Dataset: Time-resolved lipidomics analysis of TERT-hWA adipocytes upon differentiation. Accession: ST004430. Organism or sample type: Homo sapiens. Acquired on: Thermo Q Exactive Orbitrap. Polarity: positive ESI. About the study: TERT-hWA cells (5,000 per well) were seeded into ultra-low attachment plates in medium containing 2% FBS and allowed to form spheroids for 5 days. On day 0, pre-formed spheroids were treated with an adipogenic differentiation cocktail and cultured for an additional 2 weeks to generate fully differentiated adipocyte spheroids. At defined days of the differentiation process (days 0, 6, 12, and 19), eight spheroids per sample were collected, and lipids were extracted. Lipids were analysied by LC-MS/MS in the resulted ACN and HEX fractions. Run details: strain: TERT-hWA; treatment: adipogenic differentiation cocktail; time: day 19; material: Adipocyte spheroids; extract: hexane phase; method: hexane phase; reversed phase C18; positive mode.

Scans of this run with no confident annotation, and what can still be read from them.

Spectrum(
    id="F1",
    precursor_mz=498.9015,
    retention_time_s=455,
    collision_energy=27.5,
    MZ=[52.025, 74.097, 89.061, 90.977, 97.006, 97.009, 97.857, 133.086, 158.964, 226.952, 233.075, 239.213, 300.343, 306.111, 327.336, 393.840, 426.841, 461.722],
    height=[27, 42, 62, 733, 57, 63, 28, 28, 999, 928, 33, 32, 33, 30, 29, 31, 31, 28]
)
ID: Reads as salt cluster ion (C7H3O10F6Na6+). (p = 0.96)

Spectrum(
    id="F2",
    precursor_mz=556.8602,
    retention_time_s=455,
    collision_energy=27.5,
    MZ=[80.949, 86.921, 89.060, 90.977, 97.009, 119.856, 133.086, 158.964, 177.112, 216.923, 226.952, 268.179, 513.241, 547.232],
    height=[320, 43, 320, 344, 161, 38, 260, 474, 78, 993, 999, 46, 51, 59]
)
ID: Reads as inorganic or metal-containing ion. (p = 0.80)

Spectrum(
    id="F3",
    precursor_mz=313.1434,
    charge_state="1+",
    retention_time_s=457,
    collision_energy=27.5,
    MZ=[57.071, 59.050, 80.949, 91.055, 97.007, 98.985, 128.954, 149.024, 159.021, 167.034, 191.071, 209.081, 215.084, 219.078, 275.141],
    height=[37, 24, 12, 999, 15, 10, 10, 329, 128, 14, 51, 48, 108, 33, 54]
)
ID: Likely Benzyl butyl phthalate, CCCCOC(=O)c1ccccc1C(=O)OCc1ccccc1 or a close isomer (C19H20O4, [M+H]+). Likely class: Benzene and substituted derivatives. (p = 0.83).
Candidates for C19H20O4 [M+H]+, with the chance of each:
0.83 Benzyl butyl phthalate, CCCCOC(=O)c1ccccc1C(=O)OCc1ccccc1
0.17 not listed
Annotated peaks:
m/z 209.081 C11H13O4+
m/z 191.071 C11H11O3+
m/z 149.024 C8H5O3+
m/z 91.055 C7H7+

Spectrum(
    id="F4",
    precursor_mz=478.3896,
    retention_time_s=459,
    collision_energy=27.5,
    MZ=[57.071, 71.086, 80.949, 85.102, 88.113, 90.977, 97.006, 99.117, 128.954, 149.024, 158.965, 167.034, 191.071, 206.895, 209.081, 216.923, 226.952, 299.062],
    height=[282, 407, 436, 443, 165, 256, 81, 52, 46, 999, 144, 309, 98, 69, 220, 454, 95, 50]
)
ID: Tentative composition C29H52NO4+. (p = 0.72).
Candidates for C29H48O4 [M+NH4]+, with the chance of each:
0.12 1-O-decyl 2-O-undecyl benzene-1,2-dicarboxylate, CCCCCCCCCCCOC(=O)c1ccccc1C(=O)OCCCCCCCCCC
0.03 2-O-octadecyl 1-O-propyl benzene-1,2-dicarboxylate, CCCCCCCCCCCCCCCCCCOC(=O)c1ccccc1C(=O)OCCC
0.85 not listed
Annotated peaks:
m/z 209.081 C11H13O4+
m/z 191.071 C11H11O3+
m/z 167.034 C8H7O4+
m/z 149.024 C8H5O3+
m/z 99.117 C7H15+
m/z 85.102 C6H13+
m/z 71.086 C5H11+
m/z 57.071 C4H9+

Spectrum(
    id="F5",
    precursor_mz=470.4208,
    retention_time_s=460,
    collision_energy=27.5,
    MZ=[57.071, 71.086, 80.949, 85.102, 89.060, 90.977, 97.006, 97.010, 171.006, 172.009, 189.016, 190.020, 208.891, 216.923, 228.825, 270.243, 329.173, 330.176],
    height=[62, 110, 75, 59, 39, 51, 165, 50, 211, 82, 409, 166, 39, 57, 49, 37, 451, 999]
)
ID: Tentative composition C28H56NO4+. This scan alone may not settle the call. The spectrum may be mixed.

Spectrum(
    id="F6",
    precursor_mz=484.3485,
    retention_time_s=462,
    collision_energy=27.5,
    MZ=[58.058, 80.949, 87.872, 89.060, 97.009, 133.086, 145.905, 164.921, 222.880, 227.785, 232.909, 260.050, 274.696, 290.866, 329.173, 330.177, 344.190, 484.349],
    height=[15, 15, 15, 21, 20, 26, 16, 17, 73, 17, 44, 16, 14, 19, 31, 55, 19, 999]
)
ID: Tentative composition C29H48NaO4+. The selected precursor is its M+1 isotope peak.

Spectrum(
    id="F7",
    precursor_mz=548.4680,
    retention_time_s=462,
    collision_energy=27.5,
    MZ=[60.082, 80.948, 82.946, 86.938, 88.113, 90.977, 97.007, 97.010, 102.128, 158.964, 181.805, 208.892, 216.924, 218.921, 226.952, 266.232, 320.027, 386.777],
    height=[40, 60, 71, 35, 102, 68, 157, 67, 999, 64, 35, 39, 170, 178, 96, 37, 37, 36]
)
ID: Small ions: 102.128 C6H16N+, 88.113 C5H14N+. Ranked ion formulas (unconfirmed): C34H62NO4+, score 0.29. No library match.

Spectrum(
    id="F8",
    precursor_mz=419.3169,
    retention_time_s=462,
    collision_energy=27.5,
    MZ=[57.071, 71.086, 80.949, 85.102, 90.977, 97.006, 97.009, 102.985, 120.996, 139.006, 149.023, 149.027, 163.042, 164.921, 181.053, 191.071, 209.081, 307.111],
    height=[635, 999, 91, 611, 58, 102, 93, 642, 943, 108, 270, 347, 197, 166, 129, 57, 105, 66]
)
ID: The ion is C26H43O4+. This scan alone may not settle the call.

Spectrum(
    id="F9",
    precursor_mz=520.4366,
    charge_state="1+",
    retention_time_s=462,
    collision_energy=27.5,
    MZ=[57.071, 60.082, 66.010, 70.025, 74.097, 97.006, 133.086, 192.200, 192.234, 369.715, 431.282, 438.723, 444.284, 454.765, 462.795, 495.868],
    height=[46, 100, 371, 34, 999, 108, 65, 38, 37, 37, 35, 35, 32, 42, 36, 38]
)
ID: Ranked ion formulas (unconfirmed): C32H58NO4+, score 0.82. If C32H58NO4+: peaks explained: 74.097 C4H12N+, 60.082 C3H10N+, 57.071 C4H9+. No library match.

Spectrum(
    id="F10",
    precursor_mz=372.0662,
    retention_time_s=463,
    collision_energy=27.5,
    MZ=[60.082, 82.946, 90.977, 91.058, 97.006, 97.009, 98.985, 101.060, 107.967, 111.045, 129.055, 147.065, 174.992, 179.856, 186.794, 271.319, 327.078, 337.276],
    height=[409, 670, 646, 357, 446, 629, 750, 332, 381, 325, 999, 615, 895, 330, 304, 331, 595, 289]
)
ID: Small ions: 129.055 C6H9O3+, 111.045 C6H7O2+, 101.060 C5H9O2+, 60.082 C3H10N+. No formula scored well. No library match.

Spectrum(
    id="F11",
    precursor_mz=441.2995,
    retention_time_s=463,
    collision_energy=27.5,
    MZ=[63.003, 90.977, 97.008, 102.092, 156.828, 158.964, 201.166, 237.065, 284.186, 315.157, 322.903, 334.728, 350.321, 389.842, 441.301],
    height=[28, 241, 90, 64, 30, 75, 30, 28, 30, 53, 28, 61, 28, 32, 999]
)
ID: Tentative composition C26H42NaO4+. This scan alone may not settle the call.

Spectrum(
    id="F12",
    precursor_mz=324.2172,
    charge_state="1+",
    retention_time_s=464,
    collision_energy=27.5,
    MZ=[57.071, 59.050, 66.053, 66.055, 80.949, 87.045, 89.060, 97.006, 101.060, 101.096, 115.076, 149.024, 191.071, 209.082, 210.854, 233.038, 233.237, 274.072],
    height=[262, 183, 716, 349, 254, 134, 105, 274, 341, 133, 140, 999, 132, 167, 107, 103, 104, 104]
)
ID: Tentative composition C18H30NO4+. Likely class: Benzene and substituted derivatives. (p = 0.84).
Candidates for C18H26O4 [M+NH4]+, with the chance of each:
0.07 4-O-heptyl 1-O-propyl benzene-1,4-dicarboxylate, CCCCCCCOC(=O)c1ccc(C(=O)OCCC)cc1
0.04 CCCOC(=O)c1ccccc1C(=O)OC(C(C)C)C(C)C
0.89 not listed
Annotated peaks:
m/z 209.082 C11H13O4+
m/z 149.024 C8H5O3+
m/z 115.076 C6H11O2+
m/z 101.096 C6H13O+
m/z 101.060 C5H9O2+
m/z 87.045 C4H7O2+
m/z 59.050 C3H7O+
m/z 57.071 C4H9+

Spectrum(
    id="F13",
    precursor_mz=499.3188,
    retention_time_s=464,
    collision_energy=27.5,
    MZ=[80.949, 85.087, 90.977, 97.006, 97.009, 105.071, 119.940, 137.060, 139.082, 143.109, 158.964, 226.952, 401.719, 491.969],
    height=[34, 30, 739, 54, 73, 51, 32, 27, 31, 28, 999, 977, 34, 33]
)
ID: Tentative composition C29H48KO4+. This ion alone may not settle the call. Some main peaks are unassigned, so the spectrum may be mixed.

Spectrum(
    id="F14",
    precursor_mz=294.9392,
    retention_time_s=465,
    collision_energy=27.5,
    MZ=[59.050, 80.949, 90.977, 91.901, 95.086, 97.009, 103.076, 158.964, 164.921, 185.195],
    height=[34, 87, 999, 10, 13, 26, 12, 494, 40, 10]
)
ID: Reads as inorganic or metal-containing ion. (p = 0.80)

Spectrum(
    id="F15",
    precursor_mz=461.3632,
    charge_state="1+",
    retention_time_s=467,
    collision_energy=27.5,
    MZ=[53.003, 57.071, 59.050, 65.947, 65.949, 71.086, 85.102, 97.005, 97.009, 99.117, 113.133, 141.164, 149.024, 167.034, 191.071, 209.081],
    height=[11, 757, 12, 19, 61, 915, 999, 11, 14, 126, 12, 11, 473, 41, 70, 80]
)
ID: Tentatively CC(C)CCCCCCCCOC(=O)c1ccccc1C(=O)OCCCCCCCC(C)C or a related isomer (C29H48O4, [M+H]+). Likely class: Benzene and substituted derivatives. (p = 0.51).
Candidates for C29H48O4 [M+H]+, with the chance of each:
0.16 CC(C)CCCCCCCCOC(=O)c1ccccc1C(=O)OCCCCCCCC(C)C
0.08 1-O-decyl 2-O-undecyl benzene-1,2-dicarboxylate, CCCCCCCCCCCOC(=O)c1ccccc1C(=O)OCCCCCCCCCC
0.05 CC(C)CCCCCCCCCCOC(=O)c1ccccc1C(=O)OCCCCCC(C)C
0.04 1-O-decyl 2-O-(9-methyldecyl) benzene-1,2-dicarboxylate, CCCCCCCCCCOC(=O)c1ccccc1C(=O)OCCCCCCCCC(C)C
0.03 2-O-(8-methylnonyl) 1-O-undecyl benzene-1,2-dicarboxylate, CCCCCCCCCCCOC(=O)c1ccccc1C(=O)OCCCCCCCC(C)C
0.64 not listed
Annotated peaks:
m/z 209.081 C11H13O4+
m/z 191.071 C11H11O3+
m/z 167.034 C8H7O4+
m/z 149.024 C8H5O3+
m/z 99.117 C7H15+
m/z 85.102 C6H13+
m/z 71.086 C5H11+
m/z 57.071 C4H9+
